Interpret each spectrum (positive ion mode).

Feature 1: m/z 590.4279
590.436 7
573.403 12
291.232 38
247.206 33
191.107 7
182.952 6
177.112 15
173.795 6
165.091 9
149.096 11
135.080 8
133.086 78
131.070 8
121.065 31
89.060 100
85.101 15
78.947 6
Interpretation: Tentatively CCCCCCCCCc1ccc(OCCOCCOCCOCCOCCOCCOCCOCCO)cc1 or a related isomer (C31H56O9, [M+NH4]+). Class: Phenol ethers. RT 5.4 min.
Ranked candidates for C31H56O9 [M+NH4]+: CCCCCCCCCc1ccc(OCCOCCOCCOCCOCCOCCOCCOCCO)cc1 30%; CCCCCCC(C)(C)c1ccc(OCCOCCOCCOCCOCCOCCOCCOCCO)cc1 20%; other 50%
Fragment ions: 291.232 C19H31O2+; 247.206 C17H27O+; 191.107 C12H15O2+; 165.091 C10H13O2+; 149.096 C10H13O+; 135.080 C9H11O+; 131.070 C6H11O3+; 121.065 C8H9O+; 85.101 C6H13+

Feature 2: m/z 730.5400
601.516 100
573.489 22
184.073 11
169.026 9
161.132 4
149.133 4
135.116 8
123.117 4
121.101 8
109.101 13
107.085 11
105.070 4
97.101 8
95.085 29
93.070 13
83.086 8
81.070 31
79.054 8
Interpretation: Ion formula probably C40H77NO8P+. RT 5.4 min.
Fragment ions: 601.516 C39H69O4+; 573.489 C37H65O4+; 184.073 C5H15NO4P+; 169.026 C4H10O5P+; 135.116 C10H15+; 123.117 C9H15+; 121.101 C9H13+; 109.101 C8H13+; 107.085 C8H11+; 97.101 C7H13+; 95.085 C7H11+; 93.070 C7H9+; 83.086 C6H11+; 81.070 C6H9+; 79.054 C6H7+

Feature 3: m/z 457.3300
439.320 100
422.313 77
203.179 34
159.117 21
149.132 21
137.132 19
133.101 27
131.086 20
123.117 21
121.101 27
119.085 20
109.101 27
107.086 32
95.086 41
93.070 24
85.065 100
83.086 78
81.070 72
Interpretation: Candidate ion formulas, none certain: C29H45O4+ (89% of fragment height); C27H46NaO4+ (89% of fragment height). If C29H45O4+: main product ions: 439.320 C29H43O3+, 203.179 C15H23+, 159.117 C12H15+, 149.132 C11H17+, 137.132 C10H17+, 133.101 C10H13+, 131.086 C10H11+, 123.117 C9H15+, 121.101 C9H13+, 119.085 C9H11+, 109.101 C8H13+, 107.086 C8H11+, 95.086 C7H11+, 93.070 C7H9+, 85.065 C5H9O+, 83.086 C6H11+, 81.070 C6H9+. Precursor loses H2O to 439.320. RT 5.5 min.

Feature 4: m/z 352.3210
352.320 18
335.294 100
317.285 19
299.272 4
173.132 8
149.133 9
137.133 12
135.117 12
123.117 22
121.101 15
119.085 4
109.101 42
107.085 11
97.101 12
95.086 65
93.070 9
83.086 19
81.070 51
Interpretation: A weak lead: FA 22:3, C22H38O2, [M+NH4]+. RT 5.6 min.
Fragment ions: 352.320 C22H42NO2+ (precursor); 335.294 C22H39O2+ loss of NH3; 317.285 C22H37O+ loss of H2O + NH3; 173.132 C13H17+; 149.133 C11H17+; 137.133 C10H17+; 135.117 C10H15+; 123.117 C9H15+; 121.101 C9H13+; 109.101 C8H13+; 107.085 C8H11+; 97.101 C7H13+; 95.086 C7H11+; 93.070 C7H9+; 83.086 C6H11+; 81.070 C6H9+

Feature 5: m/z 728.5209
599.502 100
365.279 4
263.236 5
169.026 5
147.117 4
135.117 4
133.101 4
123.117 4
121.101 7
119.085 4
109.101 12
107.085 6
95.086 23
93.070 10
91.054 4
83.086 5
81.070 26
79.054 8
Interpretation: Ion formula probably C40H75NO8P+. RT 5.5 min.
Fragment ions: 599.502 C39H67O4+; 263.236 C18H31O+; 169.026 C4H10O5P+; 135.117 C10H15+; 133.101 C10H13+; 121.101 C9H13+; 119.085 C9H11+; 109.101 C8H13+; 107.085 C8H11+; 95.086 C7H11+; 93.070 C7H9+; 91.054 C7H7+; 83.086 C6H11+; 81.070 C6H9+; 79.054 C6H7+

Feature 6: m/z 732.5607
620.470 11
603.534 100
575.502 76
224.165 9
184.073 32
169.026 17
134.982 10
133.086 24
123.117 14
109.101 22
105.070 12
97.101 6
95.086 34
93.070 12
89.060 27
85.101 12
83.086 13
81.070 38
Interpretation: Candidate ion formulas, none certain: C40H78NO10+ (92% of fragment height). If right, neutral C40H77NO10, [M+H]+. If C40H78NO10+: peaks explained: 620.470 C33H66NO9+, 603.534 C39H71O4+, 575.502 C37H67O4+, 224.165 C13H22NO2+, 123.117 C9H15+, 109.101 C8H13+, 105.070 C8H9+, 97.101 C7H13+, 95.086 C7H11+, 93.070 C7H9+, 85.101 C6H13+, 83.086 C6H11+, 81.070 C6H9+. RT 5.5 min.

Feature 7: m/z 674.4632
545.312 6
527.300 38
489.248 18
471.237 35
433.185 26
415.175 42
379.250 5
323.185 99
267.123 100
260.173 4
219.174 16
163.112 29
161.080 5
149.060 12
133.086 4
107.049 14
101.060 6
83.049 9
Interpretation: Likely CC(C)(C)c1cc(CCC(=O)OCC(CO)(CO)COC(=O)CCc2cc(C(C)(C)C)c(O)c(C(C)(C)C)c2)cc(C(C)(C)C)c1O (C39H60O8, [M+NH4]+). RT 5.6 min.
Ranked candidates for C39H60O8 [M+NH4]+: CC(C)(C)c1cc(CCC(=O)OCC(CO)(CO)COC(=O)CCc2cc(C(C)(C)C)c(O)c(C(C)(C)C)c2)cc(C(C)(C)C)c1O 77%; other 23%
Fragment ions: 545.312 C31H45O8+; 489.248 C27H37O8+; 433.185 C23H29O8+; 323.185 C18H27O5+; 267.123 C14H19O5+; 219.174 C15H23O+ (*Cc1cc(C(C)(C)C)c(O)c(C(C)(C)C)c1); 163.112 C11H15O+; 161.080 C7H13O4+; 149.060 C9H9O2+; 107.049 C7H7O+ hydroxybenzyl; 101.060 C5H9O2+; 83.049 C5H7O+

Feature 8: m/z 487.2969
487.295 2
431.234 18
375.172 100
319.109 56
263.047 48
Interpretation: [M+H]+ of C29H43O4P; best candidate, uncertain: CC(C)(C)c1cc2c(c(C(C)(C)C)c1)OP(=O)(O)Oc1c(cc(C(C)(C)C)cc1C(C)(C)C)C2. RT 5.5 min.
Ranked candidates for C29H43O4P [M+H]+: CC(C)(C)c1cc2c(c(C(C)(C)C)c1)OP(=O)(O)Oc1c(cc(C(C)(C)C)cc1C(C)(C)C)C2 54%; CC(C)(C)c1ccc2c(C(C)(C)C)c1Cc1c(C(C)(C)C)ccc(c1C(C)(C)C)OP(=O)(O)O2 4%; COP1(=O)Oc2c(cc(C(C)(C)C)cc2C(C)(C)C)-c2cc(C(C)(C)C)cc(C(C)(C)C)c2O1 4%; CC(C)(C)c1cc2c(c(C(C)(C)C)c1)Cc1c(cc(C(C)(C)C)cc1C(C)(C)C)OP(=O)(O)O2 4%; other 34%
Fragment ions: 487.295 C29H44O4P+ (precursor); 431.234 C25H36O4P+ loss of C4H8; 375.172 C21H28O4P+; 319.109 C17H20O4P+; 263.047 C13H12O4P+

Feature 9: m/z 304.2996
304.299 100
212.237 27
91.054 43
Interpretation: Benzododecinium, CCCCCCCCCCCC[N+](C)(C)Cc1ccccc1 or a close isomer (C21H38N, [M]+). Class: Benzene and substituted derivatives. RT 5.3 min.
Ranked candidates for C21H38N [M]+: Benzododecinium, CCCCCCCCCCCC[N+](C)(C)Cc1ccccc1 97%; other 3%
Fragment ions: 304.299 C21H38N+ (precursor); 212.237 C14H30N+ loss of C7H8; 91.054 C7H7+

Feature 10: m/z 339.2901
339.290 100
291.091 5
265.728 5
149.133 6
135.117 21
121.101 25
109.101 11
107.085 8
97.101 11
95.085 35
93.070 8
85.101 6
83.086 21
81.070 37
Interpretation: Ion C21H39O3+, likely [M+H-H2O]+ of C21H40O4; structure open. RT 5.4 min.
Fragment ions: 339.290 C21H39O3+ (precursor); 149.133 C11H17+; 135.117 C10H15+; 121.101 C9H13+; 109.101 C8H13+; 107.085 C8H11+; 97.101 C7H13+; 95.085 C7H11+; 93.070 C7H9+; 85.101 C6H13+; 83.086 C6H11+; 81.070 C6H9+

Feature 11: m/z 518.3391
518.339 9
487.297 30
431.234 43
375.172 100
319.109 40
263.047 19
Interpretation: Candidate ion formulas, none certain: C30H49NO4P+ (100% of fragment height). Precursor loses CH5N to 487.297. RT 5.5 min.

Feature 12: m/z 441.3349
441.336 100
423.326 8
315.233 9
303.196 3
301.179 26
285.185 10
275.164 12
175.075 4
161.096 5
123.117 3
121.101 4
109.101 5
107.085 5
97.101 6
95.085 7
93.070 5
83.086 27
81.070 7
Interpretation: Ion formula probably C29H45O3+. This scan alone may not settle the call. RT 5.6 min.
Fragment ions: 441.336 C29H45O3+ (precursor); 423.326 C29H43O2+ loss of H2O; 315.233 C21H31O2+; 303.196 C19H27O3+; 301.179 C19H25O3+; 285.185 C19H25O2+; 275.164 C17H23O3+; 175.075 C11H11O2+; 161.096 C11H13O+; 123.117 C9H15+; 121.101 C9H13+; 109.101 C8H13+; 107.085 C8H11+; 97.101 C7H13+; 95.085 C7H11+; 93.070 C7H9+; 83.086 C6H11+; 81.070 C6H9+

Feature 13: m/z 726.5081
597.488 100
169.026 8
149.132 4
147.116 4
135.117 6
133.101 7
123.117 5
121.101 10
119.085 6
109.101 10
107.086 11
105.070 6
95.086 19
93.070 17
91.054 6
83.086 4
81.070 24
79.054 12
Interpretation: Tentatively CCC=CCC=CCC=CCCCCCCCC(=O)OC(COC(=O)CCCCCCCC=CCC=CCCCCC)COP(=O)(O)OC or a related isomer (C40H69O8P, [M+NH4]+). RT 5.5 min.
Ranked candidates for C40H69O8P [M+NH4]+: CCC=CCC=CCC=CCCCCCCCC(=O)OC(COC(=O)CCCCCCCC=CCC=CCCCCC)COP(=O)(O)OC 66%; CCC=CCC=CCC=CCCCCCCCCCC(=O)OC(COC(=O)CCCCCCCC=CCC=CCCC)COP(=O)(O)OC 4%; other 30%
Fragment ions: 169.026 C4H10O5P+; 149.132 C11H17+; 147.116 C11H15+; 135.117 C10H15+; 133.101 C10H13+; 123.117 C9H15+; 121.101 C9H13+; 119.085 C9H11+; 109.101 C8H13+; 107.086 C8H11+; 105.070 C8H9+; 95.086 C7H11+; 93.070 C7H9+; 91.054 C7H7+; 81.070 C6H9+; 79.054 C6H7+

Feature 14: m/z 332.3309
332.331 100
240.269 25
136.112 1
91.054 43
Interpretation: Tentatively Benzyl-dimethyl-tetradecylammonium, CCCCCCCCCCCCCC[N+](C)(C)Cc1ccccc1 or a related isomer (C23H42N, [M]+). RT 5.6 min.
Ranked candidates: Benzyl-dimethyl-tetradecylammonium, CCCCCCCCCCCCCC[N+](C)(C)Cc1ccccc1 as [M]+ 58%; N-benzylhexadecan-1-amine, CCCCCCCCCCCCCCCCNCc1ccccc1 as [M+H]+ 3%; Piptamine(antibiotic), CCCCCCCCCCCCCCCN(C)Cc1ccccc1 as [M+H]+ 3%; other 36%
Fragment ions: 332.331 C23H42N+ (precursor); 240.269 C16H34N+ loss of C7H8; 91.054 C7H7+

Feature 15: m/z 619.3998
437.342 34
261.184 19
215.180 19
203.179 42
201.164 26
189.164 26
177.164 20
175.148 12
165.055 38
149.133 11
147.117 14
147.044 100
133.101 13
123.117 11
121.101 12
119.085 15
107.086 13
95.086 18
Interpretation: Tentatively 3-O-cis-Coumaroylmaslinic acid, CC1(C)CCC2(C(=O)O)CCC3(C)C(=CCC4C5(C)CC(O)C(OC(=O)C=Cc6ccc(O)cc6)C(C)(C)C5CCC43C)C2C1 or a related isomer (C39H54O6, [M+H]+). RT 5.5 min.
Ranked candidates for C39H54O6 [M+H]+: 3-O-cis-Coumaroylmaslinic acid, CC1(C)CCC2(C(=O)O)CCC3(C)C(=CCC4C5(C)CC(O)C(OC(=O)C=Cc6ccc(O)cc6)C(C)(C)C5CCC43C)C2C1 17%; CC1CCC2(C(=O)O)CCC3(C)C(=CCC4C5(C)CC(O)C(OC(=O)C=Cc6ccc(O)cc6)C(C)(C)C5CCC43C)C2C1C 9%; other 74%
Fragment ions: 437.342 C30H45O2+; 261.184 C17H25O2+; 215.180 C16H23+; 203.179 C15H23+; 201.164 C15H21+; 189.164 C14H21+; 177.164 C13H21+; 175.148 C13H19+; 165.055 C9H9O3+; 149.133 C11H17+; 147.117 C11H15+; 147.044 C9H7O2+; 133.101 C10H13+; 123.117 C9H15+; 121.101 C9H13+; 119.085 C9H11+; 107.086 C8H11+; 95.086 C7H11+

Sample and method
Source: Cucumis melo
MS platform: q-exactive
Study design: Melon seeds were treated with Bacillus subtilis 3610 or left untreated, and the metabolome of the resulting adult plants was sampled by part (leaf, stem, root) for 3D molecular cartography. The design compares bacterized and control plants within each plant part.
Sample: material: root; time: 45 days plant; treatment: untreated seeds (control)
Data set: Bacterized plants 2 - control and 3610
